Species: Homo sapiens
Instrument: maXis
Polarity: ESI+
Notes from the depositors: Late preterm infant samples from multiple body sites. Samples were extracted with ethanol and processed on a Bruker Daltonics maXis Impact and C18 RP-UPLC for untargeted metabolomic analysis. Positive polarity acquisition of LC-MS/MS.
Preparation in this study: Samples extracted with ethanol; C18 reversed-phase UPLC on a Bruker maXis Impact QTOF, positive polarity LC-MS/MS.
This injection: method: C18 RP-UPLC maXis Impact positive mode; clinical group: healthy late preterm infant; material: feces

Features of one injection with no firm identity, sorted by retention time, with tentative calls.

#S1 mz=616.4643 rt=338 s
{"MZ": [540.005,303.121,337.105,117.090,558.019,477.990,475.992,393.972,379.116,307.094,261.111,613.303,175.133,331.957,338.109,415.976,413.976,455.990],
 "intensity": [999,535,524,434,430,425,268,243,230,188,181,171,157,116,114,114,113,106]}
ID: Best ion formula, uncertain: C30H66NO11+. Another ion of the same compound would help confirm this. Much of the strong signal is not assigned to this ion.

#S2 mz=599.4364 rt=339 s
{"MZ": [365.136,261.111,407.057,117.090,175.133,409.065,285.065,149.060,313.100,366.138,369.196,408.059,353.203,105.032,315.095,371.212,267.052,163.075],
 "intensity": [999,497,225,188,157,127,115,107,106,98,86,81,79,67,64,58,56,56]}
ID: Best ion formula, uncertain: C30H63O11+. Much of the strong signal is not assigned to this ion.

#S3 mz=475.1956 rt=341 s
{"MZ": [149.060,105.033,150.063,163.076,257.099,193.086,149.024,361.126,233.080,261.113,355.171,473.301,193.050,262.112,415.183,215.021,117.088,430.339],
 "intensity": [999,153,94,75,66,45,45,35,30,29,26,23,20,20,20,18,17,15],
 "assignment": ["C9H9O2+","C7H5O+","","C10H11O2+","C19H13O+","C11H13O3+","C8H5O3+","","","","","","","","","","",""]}
ID: Likely formula C25H30O9 ([M+H]+, ion C25H31O9+). Likely class: Benzene and substituted derivatives. Another ion of the same compound would help confirm this. (p = 0.86)

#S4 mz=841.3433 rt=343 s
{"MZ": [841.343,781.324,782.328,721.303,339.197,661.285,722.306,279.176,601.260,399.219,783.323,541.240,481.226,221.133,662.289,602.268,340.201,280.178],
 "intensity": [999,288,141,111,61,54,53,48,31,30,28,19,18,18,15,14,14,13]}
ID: Losses from the precursor: C2H4O2 to 781.324, C6H12O6 to 661.285.

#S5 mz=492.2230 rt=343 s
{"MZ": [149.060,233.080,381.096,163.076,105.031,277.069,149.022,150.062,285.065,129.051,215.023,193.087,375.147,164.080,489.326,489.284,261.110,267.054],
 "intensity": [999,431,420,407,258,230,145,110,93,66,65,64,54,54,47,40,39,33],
 "assignment": ["C9H9O2+","C13H13O4+","","C10H11O2+","","C14H13O6+","C8H5O3+","","","","","C11H13O3+","","","","","",""]}
ID: Likely formula C25H30O9 ([M+NH4]+, ion C25H34NO9+). Another ion of the same compound would help confirm this. (p = 0.86)

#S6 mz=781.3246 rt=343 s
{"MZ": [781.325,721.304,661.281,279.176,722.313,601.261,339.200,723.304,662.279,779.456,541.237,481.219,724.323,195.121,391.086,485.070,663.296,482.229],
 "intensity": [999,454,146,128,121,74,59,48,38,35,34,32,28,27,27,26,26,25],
 "assignment": ["C36H54NaO17+ (precursor)","C34H50NaO15+ (loss of C2H4O2)","","C20H23O+","","C30H42NaO11+ (loss of C6H12O6)","","","","","","","","C8H19O5+","","C14H22NaO17+","",""]}
ID: Likely formula C36H54O17 ([M+Na]+, ion C36H54NaO17+). (p = 0.85)

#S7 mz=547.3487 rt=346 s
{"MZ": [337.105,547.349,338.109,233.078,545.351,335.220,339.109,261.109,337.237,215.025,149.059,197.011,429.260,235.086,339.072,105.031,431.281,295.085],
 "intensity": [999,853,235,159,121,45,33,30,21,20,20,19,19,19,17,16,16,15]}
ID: Best ion formula, uncertain: C28H51O10+. A better scan would help confirm this. Much of the strong signal is not assigned to this ion.

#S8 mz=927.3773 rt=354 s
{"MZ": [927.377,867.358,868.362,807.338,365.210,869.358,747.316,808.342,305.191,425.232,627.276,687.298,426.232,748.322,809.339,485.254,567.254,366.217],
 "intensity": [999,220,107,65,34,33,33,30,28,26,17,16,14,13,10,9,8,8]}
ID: Losses from the precursor: C2H4O2 to 867.358, C6H12O6 to 747.316.

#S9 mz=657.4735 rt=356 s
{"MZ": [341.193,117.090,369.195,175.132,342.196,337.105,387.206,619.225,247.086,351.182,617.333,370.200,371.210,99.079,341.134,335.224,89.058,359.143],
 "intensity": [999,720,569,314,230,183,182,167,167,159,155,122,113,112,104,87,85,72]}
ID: Best ion formula, uncertain: C33H69O12+. This spectrum alone may not be enough to confirm it.

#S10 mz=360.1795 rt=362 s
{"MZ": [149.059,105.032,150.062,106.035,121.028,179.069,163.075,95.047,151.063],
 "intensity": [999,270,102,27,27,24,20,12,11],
 "assignment": ["C9H9O2+","C7H5O+","","","","","","",""]}
ID: Best ion formula, uncertain: C20H26NO5+. (p = 0.53)

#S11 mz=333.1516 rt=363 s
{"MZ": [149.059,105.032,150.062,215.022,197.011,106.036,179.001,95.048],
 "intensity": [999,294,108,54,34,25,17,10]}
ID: Likely Diethylene glycol dibenzoate, O=C(OCCOCCOC(=O)c1ccccc1)c1ccccc1 (C18H18O5, [M+NH4]+). What was isolated is the M+1 isotope of that ion. (p = 0.78)

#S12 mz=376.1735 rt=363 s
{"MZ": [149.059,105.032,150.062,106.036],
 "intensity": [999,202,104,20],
 "assignment": ["C9H9O2+","C7H5O+ benzoyl","",""]}
ID: Likely Triethylene glycol dibenzoate, O=C(OCCOCCOCCOC(=O)c1ccccc1)c1ccccc1 (C20H22O6, [M+NH4]+). A better scan would help confirm this. (p = 0.90).
Chance of each structure for C20H22O6 [M+NH4]+: Triethylene glycol dibenzoate, O=C(OCCOCCOCCOC(=O)c1ccccc1)c1ccccc1 0.90; something else 0.10

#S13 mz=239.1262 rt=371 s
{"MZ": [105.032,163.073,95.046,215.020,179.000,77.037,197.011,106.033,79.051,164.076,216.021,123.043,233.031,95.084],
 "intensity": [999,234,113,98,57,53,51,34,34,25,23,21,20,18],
 "assignment": ["C7H5O+ (loss of C6H14O3)","","","","","C6H5+ (loss of C7H14O4)","","","","","","","",""]}
ID: Likely formula C13H18O4 ([M+H]+, ion C13H19O4+). A better scan would help confirm this. (p = 0.74).
Chance of each structure for C13H18O4 [M+H]+: 1-(2-hydroxypropoxy)propan-2-yl benzoate, CC(O)COCC(C)OC(=O)c1ccccc1 0.06; 2-(2-hydroxypropoxy)propyl benzoate, CC(O)COC(C)COC(=O)c1ccccc1 0.05; 3-(3-hydroxypropoxy)propyl benzoate, O=C(OCCCOCCCO)c1ccccc1 0.04; something else 0.85

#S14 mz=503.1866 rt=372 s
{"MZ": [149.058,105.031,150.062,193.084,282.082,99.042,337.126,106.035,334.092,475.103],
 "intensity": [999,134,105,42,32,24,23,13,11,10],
 "assignment": ["C9H9O2+","","","","","","","","",""]}
ID: Likely formula C26H30O10 ([M+H]+, ion C26H31O10+). A better scan would help confirm this. (p = 0.87).
Chance of each structure for C26H30O10 [M+H]+: O=C(CCC(=O)OCCOCCOC(=O)c1ccccc1)OCCOCCOC(=O)c1ccccc1 (in silico) 0.18; something else 0.82

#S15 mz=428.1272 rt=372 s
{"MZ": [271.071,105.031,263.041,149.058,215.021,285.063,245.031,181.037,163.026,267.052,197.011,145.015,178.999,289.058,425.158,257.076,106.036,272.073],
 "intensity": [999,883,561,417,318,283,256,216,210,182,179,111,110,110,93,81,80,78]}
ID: Ranked ion formulas (unconfirmed): C21H22N3O5S+, score 0.17.

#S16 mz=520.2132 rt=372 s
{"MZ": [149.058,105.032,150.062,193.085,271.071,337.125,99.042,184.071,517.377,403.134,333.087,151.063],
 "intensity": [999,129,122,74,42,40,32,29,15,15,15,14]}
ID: Best ion formula, uncertain: C26H34NO10+. A better scan would help confirm this. Much of the strong signal is not assigned to this ion.

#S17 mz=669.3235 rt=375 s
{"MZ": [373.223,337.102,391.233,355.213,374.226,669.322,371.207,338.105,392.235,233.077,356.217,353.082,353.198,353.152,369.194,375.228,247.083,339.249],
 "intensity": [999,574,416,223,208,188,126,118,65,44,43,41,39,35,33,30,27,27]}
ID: Ranked ion formulas (unconfirmed): C37H50O9P+, score 0.12.

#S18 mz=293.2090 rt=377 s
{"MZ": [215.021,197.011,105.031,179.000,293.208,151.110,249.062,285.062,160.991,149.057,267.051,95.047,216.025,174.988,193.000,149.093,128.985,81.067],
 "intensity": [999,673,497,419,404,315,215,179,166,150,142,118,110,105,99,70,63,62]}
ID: Best ion formula, uncertain: C18H29O3+. A better scan would help confirm this. Much of the strong signal is not assigned to this ion.

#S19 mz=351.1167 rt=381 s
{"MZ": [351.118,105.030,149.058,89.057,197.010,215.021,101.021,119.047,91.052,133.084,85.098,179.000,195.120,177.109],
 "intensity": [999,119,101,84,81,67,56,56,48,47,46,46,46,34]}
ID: Composition C19H20NaO5+; not identified further. Another ion of the same compound would help confirm this.

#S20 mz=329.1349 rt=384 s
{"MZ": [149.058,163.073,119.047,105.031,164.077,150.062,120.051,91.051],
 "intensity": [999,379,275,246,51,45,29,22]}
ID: No annotation.

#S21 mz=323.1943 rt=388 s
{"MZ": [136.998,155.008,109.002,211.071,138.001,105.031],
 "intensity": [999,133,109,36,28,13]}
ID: Best ion formula, uncertain: C20H28NaO2+. Another ion of the same compound would help confirm this. Much of the strong signal is not assigned to this ion.

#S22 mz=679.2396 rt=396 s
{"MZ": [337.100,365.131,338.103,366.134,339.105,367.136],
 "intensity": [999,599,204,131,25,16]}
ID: Ranked ion formulas (unconfirmed): C36H39O13+, score 0.17; C29H43O18+, score 0.10.

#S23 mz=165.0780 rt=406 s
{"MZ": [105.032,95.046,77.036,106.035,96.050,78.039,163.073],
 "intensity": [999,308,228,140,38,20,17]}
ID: Ranked ion formulas (unconfirmed): C7H9N4O+, score 0.15.

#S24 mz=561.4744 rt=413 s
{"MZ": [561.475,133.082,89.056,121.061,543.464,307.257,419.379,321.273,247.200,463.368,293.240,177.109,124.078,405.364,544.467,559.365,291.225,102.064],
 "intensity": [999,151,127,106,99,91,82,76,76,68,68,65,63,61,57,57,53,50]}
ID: Losses from the precursor: H2O to 543.464.

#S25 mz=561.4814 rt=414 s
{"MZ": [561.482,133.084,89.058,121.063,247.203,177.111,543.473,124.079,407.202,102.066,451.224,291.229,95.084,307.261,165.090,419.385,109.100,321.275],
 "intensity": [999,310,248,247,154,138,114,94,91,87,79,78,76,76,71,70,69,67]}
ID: Best ion formula, uncertain: C36H65O4+. A better scan would help confirm this.
